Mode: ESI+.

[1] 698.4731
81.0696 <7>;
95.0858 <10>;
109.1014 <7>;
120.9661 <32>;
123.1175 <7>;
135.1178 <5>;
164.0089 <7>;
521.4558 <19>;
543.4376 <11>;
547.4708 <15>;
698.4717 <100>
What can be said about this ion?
The ion is C36H70NNaO8P+. Observed at 1390 s.
Peaks:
m/z 81.0696 C6H9+
m/z 95.0858 C7H11+
m/z 109.1014 C8H13+
m/z 123.1175 C9H15+
m/z 135.1178 C10H15+
m/z 164.0089 C2H8NNaO4P+
m/z 698.4717 C36H70NNaO8P+ (precursor)

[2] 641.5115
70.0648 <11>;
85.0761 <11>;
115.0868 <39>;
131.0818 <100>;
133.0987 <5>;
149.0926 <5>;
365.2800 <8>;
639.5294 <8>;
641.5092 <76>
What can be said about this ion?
Tentative formulas, best first: C36H69N2O7+ (score 0.26, explains 85%). Low-mass fragments fit 115.0868 C5H11N2O+, 85.0761 C4H9N2+, 70.0648 C4H8N+. Observed at 1077 s.

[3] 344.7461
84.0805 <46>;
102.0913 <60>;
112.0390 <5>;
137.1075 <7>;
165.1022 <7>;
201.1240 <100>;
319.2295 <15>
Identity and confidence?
Low-mass fragments fit 137.1075 C8H13N2+, 112.0390 C5H6NO2+, 84.0805 C5H10N+. Often a marker: 84.0805 (lysine or pipecolate immonium); isomers are possible. Observed at 738 s.

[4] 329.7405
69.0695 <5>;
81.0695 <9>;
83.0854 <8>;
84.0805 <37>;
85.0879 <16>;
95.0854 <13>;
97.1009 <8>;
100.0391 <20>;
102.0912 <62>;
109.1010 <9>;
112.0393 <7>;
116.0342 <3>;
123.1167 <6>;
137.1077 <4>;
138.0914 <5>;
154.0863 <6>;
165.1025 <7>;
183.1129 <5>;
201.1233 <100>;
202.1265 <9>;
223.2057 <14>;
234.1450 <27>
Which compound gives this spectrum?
Low-mass fragments fit 123.1167 C9H15+, 112.0393 C5H6NO2+, 109.1010 C8H13+, 100.0391 C4H6NO2+, 97.1009 C7H13+, 95.0854 C7H11+, 84.0805 C5H10N+, 83.0854 C6H11+, 81.0695 C6H9+. Often a marker: 84.0805 (lysine or pipecolate immonium); isomers are possible. Observed at 763 s.

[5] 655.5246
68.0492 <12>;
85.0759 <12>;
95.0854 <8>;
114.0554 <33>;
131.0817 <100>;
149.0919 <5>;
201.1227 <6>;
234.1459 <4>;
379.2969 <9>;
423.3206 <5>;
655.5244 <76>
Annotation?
Ion C37H71N2O7+, likely [M+H]+ of C37H70N2O7; structure open. Observed at 1203 s.
Peaks:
m/z 68.0492 C4H6N+
m/z 85.0759 C4H9N2+
m/z 95.0854 C7H11+
m/z 114.0554 C5H8NO2+
m/z 131.0817 C5H11N2O2+
m/z 149.0919 C5H13N2O3+
m/z 379.2969 C22H39N2O3+
m/z 423.3206 C24H43N2O4+
m/z 655.5244 C37H71N2O7+ (precursor)

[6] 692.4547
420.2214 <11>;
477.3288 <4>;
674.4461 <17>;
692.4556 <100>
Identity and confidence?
Best ion formula, uncertain: C34H63N5NaO8+. Another ion of the same compound would help confirm this. Observed at 788 s.
Peaks:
m/z 420.2214 C18H31N5NaO5+
m/z 674.4461 C34H61N5NaO7+ loss of H2O
m/z 692.4556 C34H63N5NaO8+ (precursor)

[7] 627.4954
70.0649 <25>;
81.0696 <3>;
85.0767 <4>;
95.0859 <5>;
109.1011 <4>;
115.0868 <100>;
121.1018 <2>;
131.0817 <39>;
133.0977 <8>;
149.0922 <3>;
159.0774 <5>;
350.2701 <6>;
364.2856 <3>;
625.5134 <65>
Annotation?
Low-mass fragments fit 115.0868 C5H11N2O+, 95.0859 C7H11+, 70.0649 C4H8N+. Often a marker: 70.0649 (proline immonium); isomers are possible. Observed at 1072 s.

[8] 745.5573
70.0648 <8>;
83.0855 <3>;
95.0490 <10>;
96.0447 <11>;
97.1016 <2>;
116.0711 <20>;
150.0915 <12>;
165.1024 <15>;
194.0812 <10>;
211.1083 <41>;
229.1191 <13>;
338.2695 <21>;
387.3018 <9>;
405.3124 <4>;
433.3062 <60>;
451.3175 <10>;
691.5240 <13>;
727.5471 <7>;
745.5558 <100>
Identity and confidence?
Mass differences fit H2O to 727.5471, 3 H2O to 691.5240. Low-mass fragments fit 116.0711 C5H10NO2+, 96.0447 C5H6NO+, 70.0648 C4H8N+. Observed at 1082 s.

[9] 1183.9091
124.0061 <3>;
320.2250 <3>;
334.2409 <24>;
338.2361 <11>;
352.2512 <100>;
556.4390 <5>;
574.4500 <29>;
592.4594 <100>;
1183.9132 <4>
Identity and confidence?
Best ion formula, uncertain: C64H131N2O12S2+. Observed at 995 s.
Peaks:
m/z 334.2409 C17H36NO3S+
m/z 338.2361 C16H36NO4S+
m/z 352.2512 C17H38NO4S+
m/z 1183.9132 C64H131N2O12S2+ (precursor)

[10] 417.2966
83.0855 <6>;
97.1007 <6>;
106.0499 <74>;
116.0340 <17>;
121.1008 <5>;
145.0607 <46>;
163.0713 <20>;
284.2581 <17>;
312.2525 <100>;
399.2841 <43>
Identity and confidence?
Ion C21H41N2O6+, likely [M+H]+ of C21H40N2O6; structure open. Class: Carboxylic acids and derivatives. This scan alone may not settle the call. Observed at 730 s.
Structure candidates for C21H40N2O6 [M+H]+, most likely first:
CCCCCCCCCCCCCC(O)CC(=O)NCC(=O)NC(CO)C(=O)O (in silico), p=0.18
CC(C)CCCCCCCCCCC(O)CC(=O)NCC(=O)NC(CO)C(=O)O (in silico), p=0.03
none of these, p=0.79
Peaks:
m/z 83.0855 C6H11+
m/z 97.1007 C7H13+
m/z 106.0499 C3H8NO3+
m/z 116.0340 C4H6NO3+
m/z 121.1008 C9H13+
m/z 145.0607 C5H9N2O3+
m/z 163.0713 C5H11N2O4+
m/z 284.2581 C17H34NO2+
m/z 312.2525 C18H34NO3+
m/z 399.2841 C21H39N2O5+ loss of H2O

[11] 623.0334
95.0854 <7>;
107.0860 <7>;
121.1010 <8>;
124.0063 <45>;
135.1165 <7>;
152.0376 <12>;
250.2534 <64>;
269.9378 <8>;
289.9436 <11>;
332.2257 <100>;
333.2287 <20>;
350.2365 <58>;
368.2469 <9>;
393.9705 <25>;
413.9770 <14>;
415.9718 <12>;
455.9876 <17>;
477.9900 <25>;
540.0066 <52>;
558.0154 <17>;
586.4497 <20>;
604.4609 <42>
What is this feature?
Low-mass fragments fit 135.1165 C10H15+, 121.1010 C9H13+, 107.0860 C8H11+, 95.0854 C7H11+. Observed at 970 s.

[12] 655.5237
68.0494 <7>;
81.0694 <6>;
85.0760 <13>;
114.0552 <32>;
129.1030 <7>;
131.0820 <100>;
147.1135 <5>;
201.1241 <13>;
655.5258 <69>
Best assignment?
Best ion formula, uncertain: C37H71N2O7+. Observed at 1224 s.
Peaks:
m/z 68.0494 C4H6N+
m/z 81.0694 C6H9+
m/z 85.0760 C4H9N2+
m/z 114.0552 C5H8NO2+
m/z 129.1030 C6H13N2O+
m/z 131.0820 C5H11N2O2+
m/z 147.1135 C6H15N2O2+
m/z 655.5258 C37H71N2O7+ (precursor)

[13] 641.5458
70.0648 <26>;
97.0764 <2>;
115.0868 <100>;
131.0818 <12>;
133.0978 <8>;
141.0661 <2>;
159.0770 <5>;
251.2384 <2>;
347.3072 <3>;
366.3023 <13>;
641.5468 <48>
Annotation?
Ion C37H73N2O6+, likely [M+H]+ of C37H72N2O6; structure open. Observed at 1304 s.
Structure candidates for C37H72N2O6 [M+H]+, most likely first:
CC(C)CCCCCCCCCCCC(CC(=O)NC(CCCN)C(=O)O)OC(=O)CC(O)CCCCCCCCCC(C)C (in silico), p=0.12
CC(C)CCCCCCCCCCCC(O)CC(=O)NC(CCCN)C(=O)OC(CCCCCCCCCC(C)C)CC(=O)O (in silico), p=0.04
none of these, p=0.84
Peaks:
m/z 70.0648 C4H8N+
m/z 115.0868 C5H11N2O+
m/z 131.0818 C5H11N2O2+
m/z 133.0978 C5H13N2O2+
m/z 159.0770 C6H11N2O3+
m/z 366.3023 C22H40NO3+
m/z 641.5468 C37H73N2O6+ (precursor)

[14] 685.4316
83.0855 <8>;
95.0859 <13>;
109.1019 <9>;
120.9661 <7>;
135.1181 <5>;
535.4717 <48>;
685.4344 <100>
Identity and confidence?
Best ion formula, uncertain: C42H63NaO4P+. Another ion of the same compound would help confirm this. Observed at 1397 s.

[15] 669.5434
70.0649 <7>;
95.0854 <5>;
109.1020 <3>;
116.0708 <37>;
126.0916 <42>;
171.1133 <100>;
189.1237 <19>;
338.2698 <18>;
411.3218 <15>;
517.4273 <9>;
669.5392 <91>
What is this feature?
Tentative formulas, best first: C38H73N2O7+ (score 0.17, explains 93%). Low-mass fragments fit 126.0916 C7H12NO+, 116.0708 C5H10NO2+, 95.0854 C7H11+, 70.0649 C4H8N+. Observed at 1098 s.

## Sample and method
Organism: Tenacibaculum
Acquired on: impact II
Strain: Cn-5-34
Medium: agar
Extract: Wet
Title: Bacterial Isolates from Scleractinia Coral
